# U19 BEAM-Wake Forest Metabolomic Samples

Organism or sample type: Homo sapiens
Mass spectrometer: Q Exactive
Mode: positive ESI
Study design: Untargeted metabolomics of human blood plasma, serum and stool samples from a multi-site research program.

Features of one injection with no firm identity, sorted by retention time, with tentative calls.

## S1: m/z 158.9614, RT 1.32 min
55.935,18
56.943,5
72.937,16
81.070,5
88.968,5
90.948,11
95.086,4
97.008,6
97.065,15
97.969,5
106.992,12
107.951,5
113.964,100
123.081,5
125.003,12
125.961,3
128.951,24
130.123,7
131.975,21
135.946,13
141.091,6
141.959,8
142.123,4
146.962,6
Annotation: Likely inorganic or metal-containing ion.

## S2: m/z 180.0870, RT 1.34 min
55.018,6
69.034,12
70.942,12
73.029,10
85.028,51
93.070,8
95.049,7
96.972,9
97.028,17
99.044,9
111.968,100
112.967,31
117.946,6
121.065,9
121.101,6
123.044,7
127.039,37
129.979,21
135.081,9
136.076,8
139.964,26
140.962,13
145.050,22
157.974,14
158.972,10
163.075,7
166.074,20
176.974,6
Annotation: Likely formula C6H10O5 ([M+NH4]+, ion C6H14NO5+). Much of the strong signal is not assigned to this ion.

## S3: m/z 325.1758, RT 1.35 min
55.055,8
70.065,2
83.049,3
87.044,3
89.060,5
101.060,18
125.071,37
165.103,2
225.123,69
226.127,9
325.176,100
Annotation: Likely formula C16H24N2O5 ([M+H]+, ion C16H25N2O5+). This scan alone may not settle the call.
Assigned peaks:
- 55.055 C4H7+
- 89.060 C4H9O2+
- 101.060 C5H9O2+
- 125.071 C6H9N2O+
- 225.123 C11H17N2O3+
- 325.176 precursor

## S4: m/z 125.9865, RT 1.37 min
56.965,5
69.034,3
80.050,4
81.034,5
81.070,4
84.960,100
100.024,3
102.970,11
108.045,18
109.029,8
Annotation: Probably not a sample metabolite as such: calcium adduct ion, CaC3H4NO2+.

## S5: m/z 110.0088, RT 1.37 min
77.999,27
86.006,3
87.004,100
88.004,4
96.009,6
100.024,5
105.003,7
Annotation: Probably not a sample metabolite as such: magnesium adduct ion, MgC3H4NO2+.

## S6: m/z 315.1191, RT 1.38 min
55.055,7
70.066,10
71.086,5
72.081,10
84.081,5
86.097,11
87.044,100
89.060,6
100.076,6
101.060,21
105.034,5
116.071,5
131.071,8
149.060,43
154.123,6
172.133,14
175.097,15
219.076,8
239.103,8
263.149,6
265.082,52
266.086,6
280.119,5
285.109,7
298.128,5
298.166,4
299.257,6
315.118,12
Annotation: By mass alone: 172.133 C9H18NO2+, 154.123 C9H16NO+, 131.071 C6H11O3+, 101.060 C5H9O2+, 100.076 C5H10NO+, 89.060 C4H9O2+, 87.044 C4H7O2+, 86.097 C5H12N+, 84.081 C5H10N+, 72.081 C4H10N+, 70.066 C4H8N+, 55.055 C4H7+. Ranked ion formulas (unconfirmed): C13H19N2O7+ (90% of fragment height).

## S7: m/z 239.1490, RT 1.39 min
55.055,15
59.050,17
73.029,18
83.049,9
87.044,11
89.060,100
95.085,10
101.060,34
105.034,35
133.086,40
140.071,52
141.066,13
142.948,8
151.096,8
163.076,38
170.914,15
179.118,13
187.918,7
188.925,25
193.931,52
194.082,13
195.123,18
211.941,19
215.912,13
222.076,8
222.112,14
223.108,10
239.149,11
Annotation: Likely formula C10H22O6 ([M+H]+, ion C10H23O6+).
Assigned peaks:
- 55.055 C4H7+
- 59.050 C3H7O+
- 73.029 C3H5O2+
- 83.049 C5H7O+
- 87.044 C4H7O2+
- 89.060 C4H9O2+
- 95.085 C7H11+
- 101.060 C5H9O2+
- 105.034 C7H5O+
- 133.086 C6H13O3+
- 151.096 C6H15O4+ (loss of C4H8O2)
- 195.123 C8H19O5+ (loss of C2H4O)
- 239.149 precursor
Candidates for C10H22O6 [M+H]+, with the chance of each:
- pentaethylene glycol, OCCOCCOCCOCCOCCO: 22%
- other: 78%

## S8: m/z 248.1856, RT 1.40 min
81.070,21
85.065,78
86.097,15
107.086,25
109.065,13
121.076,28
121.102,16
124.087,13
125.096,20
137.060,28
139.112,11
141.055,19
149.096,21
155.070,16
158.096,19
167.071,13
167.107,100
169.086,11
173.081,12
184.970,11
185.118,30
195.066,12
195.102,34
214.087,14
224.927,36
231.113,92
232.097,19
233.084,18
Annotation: Likely formula C12H22O4 ([M+NH4]+, ion C12H26NO4+).

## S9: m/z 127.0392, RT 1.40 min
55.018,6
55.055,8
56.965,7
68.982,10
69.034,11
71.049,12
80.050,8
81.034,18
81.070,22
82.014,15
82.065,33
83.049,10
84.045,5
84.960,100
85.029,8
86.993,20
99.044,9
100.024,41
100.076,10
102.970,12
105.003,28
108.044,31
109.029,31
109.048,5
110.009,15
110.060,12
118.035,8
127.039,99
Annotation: Best ion formula, uncertain: C6H7O3+. This scan alone may not settle the call. Much of the strong signal is not assigned to this ion.

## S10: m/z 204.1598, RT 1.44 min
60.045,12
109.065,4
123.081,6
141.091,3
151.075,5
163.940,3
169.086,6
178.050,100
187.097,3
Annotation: Composition C10H22NO3+; not identified further. This scan alone may not settle the call. Much of the strong signal is not assigned to this ion.

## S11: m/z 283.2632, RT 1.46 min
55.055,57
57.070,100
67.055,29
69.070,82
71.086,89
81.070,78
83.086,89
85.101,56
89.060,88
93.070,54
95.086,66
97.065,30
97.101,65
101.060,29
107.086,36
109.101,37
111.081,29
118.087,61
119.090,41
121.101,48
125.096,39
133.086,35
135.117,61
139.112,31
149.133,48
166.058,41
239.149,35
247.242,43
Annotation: Precursor loses 2 H2O to 247.242. By mass alone: 139.112 C9H15O+, 125.096 C8H13O+, 111.081 C7H11O+, 109.101 C8H13+, 101.060 C5H9O2+, 97.101 C7H13+, 97.065 C6H9O+, 95.086 C7H11+, 89.060 C4H9O2+, 85.101 C6H13+, 83.086 C6H11+, 81.070 C6H9+, 71.086 C5H11+, 69.070 C5H9+, 67.055 C5H7+, 57.070 C4H9+, 55.055 C4H7+. Commonly read as 89.060 (polyethylene glycol unit), though other structures fit.

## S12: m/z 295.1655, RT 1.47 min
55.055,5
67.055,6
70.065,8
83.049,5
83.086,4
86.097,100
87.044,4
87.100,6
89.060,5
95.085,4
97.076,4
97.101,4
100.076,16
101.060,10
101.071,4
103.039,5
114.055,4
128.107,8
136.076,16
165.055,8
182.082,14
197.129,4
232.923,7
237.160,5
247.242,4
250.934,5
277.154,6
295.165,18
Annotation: [M+H]+ of C15H22N2O4; probably H-Leu-Tyr-OH, CC(C)CC(N)C(=O)NC(Cc1ccc(O)cc1)C(=O)O or a near isomer. Class: Carboxylic acids and derivatives.
Assigned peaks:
- 55.055 C4H7+
- 67.055 C5H7+
- 70.065 C4H8N+
- 83.049 C5H7O+
- 83.086 C6H11+
- 86.097 C5H12N+
- 95.085 C7H11+
- 97.076 C5H9N2+
- 97.101 C7H13+
- 100.076 C5H10NO+
- 101.060 C5H9O2+
- 103.039 C4H7O3+
- 114.055 C5H8NO2+
- 128.107 C7H14NO+
- 136.076 C8H10NO+
- 165.055 C9H9O3+
- 182.082 C9H12NO3+
- 197.129 C10H17N2O2+ (loss of C5H6O2)
- 237.160 C13H21N2O2+ (loss of C2H2O2)
- 277.154 C15H21N2O3+ (loss of H2O)
- 295.165 precursor
Candidates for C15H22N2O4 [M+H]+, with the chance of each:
- H-Leu-Tyr-OH, CC(C)CC(N)C(=O)NC(Cc1ccc(O)cc1)C(=O)O: 28%
- Ile-Tyr, CCC(C)C(N)C(=O)NC(Cc1ccc(O)cc1)C(=O)O: 11%
- 2-(6-aminohexanoylamino)-3-(4-hydroxyphenyl)propanoic acid, NCCCCCC(=O)NC(Cc1ccc(O)cc1)C(=O)O: 3%
- other: 58%

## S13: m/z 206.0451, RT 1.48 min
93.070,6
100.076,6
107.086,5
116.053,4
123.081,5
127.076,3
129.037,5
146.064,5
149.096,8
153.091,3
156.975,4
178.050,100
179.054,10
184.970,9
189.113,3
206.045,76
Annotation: Tentatively xanthurenic acid, O=C(O)c1cc(O)c2cccc(O)c2n1 (C10H7NO4, [M+H]+). Class: Quinolines and derivatives. This scan alone may not settle the call.
Assigned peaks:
- 178.050 C9H8NO3+ (loss of CO)
- 206.045 precursor
Candidates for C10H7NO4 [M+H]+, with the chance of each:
- xanthurenic acid, O=C(O)c1cc(O)c2cccc(O)c2n1: 69%
- other: 31%

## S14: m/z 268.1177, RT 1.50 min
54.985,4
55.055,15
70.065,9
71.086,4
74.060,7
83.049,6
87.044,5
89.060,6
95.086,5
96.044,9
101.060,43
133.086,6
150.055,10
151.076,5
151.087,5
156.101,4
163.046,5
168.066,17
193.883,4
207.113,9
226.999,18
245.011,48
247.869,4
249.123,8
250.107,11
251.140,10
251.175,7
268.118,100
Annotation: Likely formula C13H17NO5 ([M+H]+, ion C13H18NO5+). This scan alone may not settle the call.
Assigned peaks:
- 55.055 C4H7+
- 70.065 C4H8N+
- 71.086 C5H11+
- 74.060 C3H8NO+
- 83.049 C5H7O+
- 87.044 C4H7O2+
- 89.060 C4H9O2+
- 95.086 C7H11+
- 96.044 C5H6NO+
- 101.060 C5H9O2+
- 133.086 C6H13O3+
- 150.055 C8H8NO2+
- 151.076 C9H11O2+
- 156.101 C8H14NO2+
- 168.066 C8H10NO3+
- 250.107 C13H16NO4+ (loss of H2O)
- 268.118 precursor

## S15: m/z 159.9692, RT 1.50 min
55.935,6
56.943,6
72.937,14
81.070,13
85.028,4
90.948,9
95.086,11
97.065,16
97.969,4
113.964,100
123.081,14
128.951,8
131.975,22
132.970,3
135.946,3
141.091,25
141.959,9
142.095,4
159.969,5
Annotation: Likely inorganic or metal-containing ion.

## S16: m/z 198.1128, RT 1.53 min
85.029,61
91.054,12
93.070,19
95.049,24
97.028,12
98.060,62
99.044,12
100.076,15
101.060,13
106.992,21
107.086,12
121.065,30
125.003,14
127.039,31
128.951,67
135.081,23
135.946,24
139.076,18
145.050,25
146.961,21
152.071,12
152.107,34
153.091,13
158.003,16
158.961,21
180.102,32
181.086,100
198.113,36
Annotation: Precursor loses NH3 to 181.086, H2O to 180.102, CH3NO to 153.091, CH2O2 to 152.107. By mass alone: 153.091 C9H13O2+, 152.107 C9H14NO+, 152.071 C8H10NO2+, 139.076 C8H11O2+, 135.081 C9H11O+, 127.039 C6H7O3+, 121.065 C8H9O+, 107.086 C8H11+, 101.060 C5H9O2+, 100.076 C5H10NO+, 99.044 C5H7O2+, 98.060 C5H8NO+, 97.028 C5H5O2+, 95.049 C6H7O+, 93.070 C7H9+, 91.054 C7H7+, 85.029 C4H5O2+.

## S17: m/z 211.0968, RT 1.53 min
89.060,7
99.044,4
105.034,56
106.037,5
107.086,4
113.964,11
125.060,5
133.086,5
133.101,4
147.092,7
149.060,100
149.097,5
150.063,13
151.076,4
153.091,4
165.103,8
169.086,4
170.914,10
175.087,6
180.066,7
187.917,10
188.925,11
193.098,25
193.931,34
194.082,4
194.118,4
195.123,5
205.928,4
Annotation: Composition C11H15O4+; not identified further. This scan alone may not settle the call.
Assigned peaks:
- 89.060 C4H9O2+
- 99.044 C5H7O2+
- 105.034 C7H5O+
- 125.060 C7H9O2+ (loss of C4H6O2)
- 149.060 C9H9O2+ (loss of C2H6O2)
- 149.097 C10H13O+ (loss of CH2O3)
- 153.091 C9H13O2+ (loss of C2H2O2)
Candidates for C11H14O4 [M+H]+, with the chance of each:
- 2-(2-Hydroxyethoxy)ethyl benzoate, O=C(OCCOCCO)c1ccccc1: 18%
- 2-(methoxymethoxy)ethyl benzoate, COCOCCOC(=O)c1ccccc1: 6%
- spiro[1,3-dioxolane-2,9'-bicyclo[3.3.1]nonane]-3',7'-dione, O=C1CC2CC(=O)CC(C1)C21OCCO1: 3%
- other: 73%

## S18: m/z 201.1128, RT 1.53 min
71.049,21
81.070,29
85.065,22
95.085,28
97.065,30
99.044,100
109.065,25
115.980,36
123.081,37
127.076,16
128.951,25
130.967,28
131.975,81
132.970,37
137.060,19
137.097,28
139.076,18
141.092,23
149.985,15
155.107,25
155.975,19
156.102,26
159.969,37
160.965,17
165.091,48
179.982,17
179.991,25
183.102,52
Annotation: Best ion formula, uncertain: C10H17O4+. This scan alone may not settle the call.
Assigned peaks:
- 71.049 C4H7O+
- 81.070 C6H9+
- 85.065 C5H9O+
- 95.085 C7H11+
- 97.065 C6H9O+
- 99.044 C5H7O2+
- 109.065 C7H9O+ (loss of C3H8O3)
- 123.081 C8H11O+ (loss of C2H6O3)
- 127.076 C7H11O2+ (loss of C3H6O2)
- 137.060 C8H9O2+ (loss of C2H8O2)
- 137.097 C9H13O+ (loss of CH2O2 + H2O)
- 139.076 C8H11O2+ (loss of C2H6O2)
- 141.092 C8H13O2+ (loss of C2H4O2)
- 155.107 C9H15O2+ (loss of CH2O2)
- 165.091 C10H13O2+ (loss of 2 H2O)
- 183.102 C10H15O3+ (loss of H2O)

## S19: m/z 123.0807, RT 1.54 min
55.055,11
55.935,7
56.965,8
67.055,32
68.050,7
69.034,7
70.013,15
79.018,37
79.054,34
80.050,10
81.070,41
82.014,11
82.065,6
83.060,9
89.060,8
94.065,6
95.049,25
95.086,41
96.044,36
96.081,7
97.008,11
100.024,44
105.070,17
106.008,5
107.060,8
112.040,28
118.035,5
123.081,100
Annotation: Composition C8H11O+; not identified further. This scan alone may not settle the call.
Assigned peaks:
- 55.055 C4H7+ (loss of C4H4O)
- 67.055 C5H7+ (loss of C3H4O)
- 69.034 C4H5O+ (loss of C4H6)
- 79.018 C5H3O+ (loss of C3H8)
- 79.054 C6H7+ (loss of C2H4O)
- 81.070 C6H9+ (loss of C2H2O)
- 95.049 C6H7O+ (loss of C2H4)
- 95.086 C7H11+ (loss of CO)
- 105.070 C8H9+ (loss of H2O)
- 123.081 precursor
